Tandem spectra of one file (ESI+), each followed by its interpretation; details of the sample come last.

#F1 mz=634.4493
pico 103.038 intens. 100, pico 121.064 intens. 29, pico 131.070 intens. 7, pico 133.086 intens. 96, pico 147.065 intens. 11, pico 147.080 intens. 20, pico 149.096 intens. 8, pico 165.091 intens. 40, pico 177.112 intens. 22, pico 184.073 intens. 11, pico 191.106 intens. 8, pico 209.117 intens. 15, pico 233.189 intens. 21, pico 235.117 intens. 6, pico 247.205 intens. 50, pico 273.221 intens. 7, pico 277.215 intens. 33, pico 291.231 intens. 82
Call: By mass alone: 149.096 C10H13O+, 147.065 C6H11O4+, 133.086 C6H13O3+, 131.070 C6H11O3+, 121.064 C8H9O+, 103.038 C4H7O3+. Often a marker: 133.086 (polyethylene glycol unit); isomers are possible. No confident formula. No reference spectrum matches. Retention 903 s.

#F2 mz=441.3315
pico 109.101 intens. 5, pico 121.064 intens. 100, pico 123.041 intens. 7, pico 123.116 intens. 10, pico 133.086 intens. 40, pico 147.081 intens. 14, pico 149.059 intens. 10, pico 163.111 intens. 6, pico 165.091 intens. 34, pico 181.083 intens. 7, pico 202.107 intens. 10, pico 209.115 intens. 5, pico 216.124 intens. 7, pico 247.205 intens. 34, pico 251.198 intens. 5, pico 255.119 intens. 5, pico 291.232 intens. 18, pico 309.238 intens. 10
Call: By mass alone: 133.086 C6H13O3+, 123.116 C9H15+, 121.064 C8H9O+, 109.101 C8H13+. Often a marker: 133.086 (polyethylene glycol unit); isomers are possible. No confident formula. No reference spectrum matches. Retention 877 s.

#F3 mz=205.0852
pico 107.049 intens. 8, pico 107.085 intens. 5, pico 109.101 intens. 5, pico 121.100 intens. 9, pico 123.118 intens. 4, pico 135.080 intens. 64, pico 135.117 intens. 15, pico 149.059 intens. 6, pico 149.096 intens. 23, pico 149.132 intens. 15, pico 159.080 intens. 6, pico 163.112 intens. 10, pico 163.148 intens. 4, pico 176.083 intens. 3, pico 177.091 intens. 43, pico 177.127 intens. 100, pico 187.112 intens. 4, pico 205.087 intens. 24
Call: By mass alone: 149.096 C10H13O+, 135.080 C9H11O+, 107.085 C8H11+, 107.049 C7H7O+. No confident formula. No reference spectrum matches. Retention 928 s.

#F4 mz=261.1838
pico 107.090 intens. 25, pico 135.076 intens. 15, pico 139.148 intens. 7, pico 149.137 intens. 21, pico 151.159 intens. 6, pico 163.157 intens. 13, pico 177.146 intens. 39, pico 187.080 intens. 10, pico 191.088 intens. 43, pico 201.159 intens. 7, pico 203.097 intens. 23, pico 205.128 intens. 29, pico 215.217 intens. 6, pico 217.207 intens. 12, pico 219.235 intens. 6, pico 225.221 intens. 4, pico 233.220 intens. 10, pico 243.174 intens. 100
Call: By mass alone: 139.148 C10H19+. No confident formula. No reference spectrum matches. Retention 892 s.

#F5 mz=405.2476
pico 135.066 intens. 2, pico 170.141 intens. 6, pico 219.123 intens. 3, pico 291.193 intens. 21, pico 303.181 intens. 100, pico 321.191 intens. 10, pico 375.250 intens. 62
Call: No confident formula. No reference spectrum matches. Retention 896 s.

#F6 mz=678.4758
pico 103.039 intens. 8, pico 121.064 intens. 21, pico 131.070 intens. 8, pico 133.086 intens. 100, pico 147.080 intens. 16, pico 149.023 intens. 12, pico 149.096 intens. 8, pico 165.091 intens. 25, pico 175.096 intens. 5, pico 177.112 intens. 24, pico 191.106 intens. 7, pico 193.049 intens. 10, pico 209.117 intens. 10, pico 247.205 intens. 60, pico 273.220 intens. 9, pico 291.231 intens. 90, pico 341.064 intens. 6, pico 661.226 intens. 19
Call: By mass alone: 149.096 C10H13O+, 133.086 C6H13O3+, 131.070 C6H11O3+, 121.064 C8H9O+, 103.039 C4H7O3+. Often a marker: 133.086 (polyethylene glycol unit); isomers are possible. No confident formula. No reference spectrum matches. Retention 911 s.

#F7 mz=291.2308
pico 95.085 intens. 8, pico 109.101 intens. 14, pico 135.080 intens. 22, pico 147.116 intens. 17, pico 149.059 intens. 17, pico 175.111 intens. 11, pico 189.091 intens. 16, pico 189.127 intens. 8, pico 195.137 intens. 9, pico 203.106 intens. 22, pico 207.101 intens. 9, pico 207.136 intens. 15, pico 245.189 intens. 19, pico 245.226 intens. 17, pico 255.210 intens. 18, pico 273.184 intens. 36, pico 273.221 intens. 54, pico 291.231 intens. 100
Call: By mass alone: 147.116 C11H15+, 135.080 C9H11O+, 109.101 C8H13+, 95.085 C7H11+. No confident formula. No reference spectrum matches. Retention 871 s.

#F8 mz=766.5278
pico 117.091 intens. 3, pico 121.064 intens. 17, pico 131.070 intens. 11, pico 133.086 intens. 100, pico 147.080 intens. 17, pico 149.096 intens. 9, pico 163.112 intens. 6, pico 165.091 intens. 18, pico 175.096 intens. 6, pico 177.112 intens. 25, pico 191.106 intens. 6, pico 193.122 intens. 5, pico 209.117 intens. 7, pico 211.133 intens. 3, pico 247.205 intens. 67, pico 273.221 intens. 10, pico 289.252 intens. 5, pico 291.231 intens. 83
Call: By mass alone: 163.112 C11H15O+, 149.096 C10H13O+, 133.086 C6H13O3+, 131.070 C6H11O3+, 121.064 C8H9O+. Often a marker: 133.086 (polyethylene glycol unit); isomers are possible. No confident formula. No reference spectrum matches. Retention 906 s.

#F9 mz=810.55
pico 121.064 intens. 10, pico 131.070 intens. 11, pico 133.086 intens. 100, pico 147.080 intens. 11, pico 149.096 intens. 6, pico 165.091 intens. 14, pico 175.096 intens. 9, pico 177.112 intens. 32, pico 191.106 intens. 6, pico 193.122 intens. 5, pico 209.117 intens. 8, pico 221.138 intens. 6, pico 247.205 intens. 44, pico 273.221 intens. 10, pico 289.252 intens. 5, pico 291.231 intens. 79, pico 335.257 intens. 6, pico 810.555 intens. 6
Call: By mass alone: 149.096 C10H13O+, 133.086 C6H13O3+, 131.070 C6H11O3+, 121.064 C8H9O+. Often a marker: 133.086 (polyethylene glycol unit); isomers are possible. No confident formula. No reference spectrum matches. Retention 898 s.

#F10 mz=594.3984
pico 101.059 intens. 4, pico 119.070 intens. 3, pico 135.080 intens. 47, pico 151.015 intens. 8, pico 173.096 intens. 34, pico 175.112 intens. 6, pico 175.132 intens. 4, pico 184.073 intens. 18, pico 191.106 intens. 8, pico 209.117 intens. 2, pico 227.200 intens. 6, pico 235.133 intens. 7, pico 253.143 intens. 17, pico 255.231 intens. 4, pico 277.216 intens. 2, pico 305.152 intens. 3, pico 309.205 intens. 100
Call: By mass alone: 135.080 C9H11O+. No confident formula. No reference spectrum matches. Retention 930 s.

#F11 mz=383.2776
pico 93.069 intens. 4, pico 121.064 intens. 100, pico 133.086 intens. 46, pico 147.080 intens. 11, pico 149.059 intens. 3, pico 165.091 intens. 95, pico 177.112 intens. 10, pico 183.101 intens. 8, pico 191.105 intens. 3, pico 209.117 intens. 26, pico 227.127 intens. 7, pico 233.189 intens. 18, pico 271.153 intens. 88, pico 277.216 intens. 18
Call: By mass alone: 133.086 C6H13O3+, 121.064 C8H9O+. Often a marker: 133.086 (polyethylene glycol unit); isomers are possible. No confident formula. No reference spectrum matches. Retention 874 s.

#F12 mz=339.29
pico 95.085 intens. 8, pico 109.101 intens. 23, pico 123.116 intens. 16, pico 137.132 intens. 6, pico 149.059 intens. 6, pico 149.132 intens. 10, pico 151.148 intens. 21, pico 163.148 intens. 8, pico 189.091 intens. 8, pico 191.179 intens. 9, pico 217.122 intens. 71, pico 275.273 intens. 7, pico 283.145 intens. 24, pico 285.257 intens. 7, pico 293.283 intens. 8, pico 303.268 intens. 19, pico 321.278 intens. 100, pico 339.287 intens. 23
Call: By mass alone: 163.148 C12H19+, 151.148 C11H19+, 149.132 C11H17+, 137.132 C10H17+, 123.116 C9H15+, 109.101 C8H13+, 95.085 C7H11+. No confident formula. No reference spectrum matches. Retention 913 s.

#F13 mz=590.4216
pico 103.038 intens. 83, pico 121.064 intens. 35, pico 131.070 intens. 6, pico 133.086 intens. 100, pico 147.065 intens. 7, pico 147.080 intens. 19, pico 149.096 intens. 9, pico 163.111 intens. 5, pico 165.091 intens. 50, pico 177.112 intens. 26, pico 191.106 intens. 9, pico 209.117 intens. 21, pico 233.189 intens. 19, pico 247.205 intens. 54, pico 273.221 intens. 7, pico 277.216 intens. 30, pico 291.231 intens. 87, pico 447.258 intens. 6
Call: By mass alone: 163.111 C11H15O+, 149.096 C10H13O+, 147.065 C6H11O4+, 133.086 C6H13O3+, 131.070 C6H11O3+, 121.064 C8H9O+, 103.038 C4H7O3+. Often a marker: 133.086 (polyethylene glycol unit); isomers are possible. No confident formula. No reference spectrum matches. Retention 890 s.

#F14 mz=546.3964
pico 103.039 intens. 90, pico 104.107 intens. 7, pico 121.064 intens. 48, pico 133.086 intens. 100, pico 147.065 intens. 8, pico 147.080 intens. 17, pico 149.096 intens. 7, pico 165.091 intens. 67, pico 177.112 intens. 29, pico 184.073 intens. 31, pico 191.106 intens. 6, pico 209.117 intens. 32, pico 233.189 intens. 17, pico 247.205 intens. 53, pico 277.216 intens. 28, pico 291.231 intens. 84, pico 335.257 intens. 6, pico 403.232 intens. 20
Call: By mass alone: 149.096 C10H13O+, 147.065 C6H11O4+, 133.086 C6H13O3+, 121.064 C8H9O+, 104.107 C5H14NO+, 103.039 C4H7O3+. Often a marker: 133.086 (polyethylene glycol unit); isomers are possible. No confident formula. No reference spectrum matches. Retention 919 s.

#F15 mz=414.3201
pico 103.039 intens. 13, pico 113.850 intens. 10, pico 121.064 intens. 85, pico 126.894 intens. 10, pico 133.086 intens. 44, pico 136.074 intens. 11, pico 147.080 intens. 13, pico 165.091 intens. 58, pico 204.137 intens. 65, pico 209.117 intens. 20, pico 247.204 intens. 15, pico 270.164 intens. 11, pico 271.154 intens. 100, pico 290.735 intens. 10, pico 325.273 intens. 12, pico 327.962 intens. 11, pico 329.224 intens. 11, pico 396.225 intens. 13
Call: By mass alone: 133.086 C6H13O3+, 121.064 C8H9O+, 103.039 C4H7O3+. Often a marker: 133.086 (polyethylene glycol unit); isomers are possible. No confident formula. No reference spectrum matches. Retention 894 s.

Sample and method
Organism: Homo sapiens
Instrument: LTQ Orbitrap Velos
Sample metadata: method: lipidomics, positive mode, HSS T3 column, LTQ Orbitrap Velos; material: primary human microvascular endothelial cells; extract: MPLEx chloroform phase (lipids); time: 12 h; treatment: icMERS-CoV infection
Project: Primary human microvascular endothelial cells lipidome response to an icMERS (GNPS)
Keywords: omics, lipidomics, MERS-CoV
MassIVE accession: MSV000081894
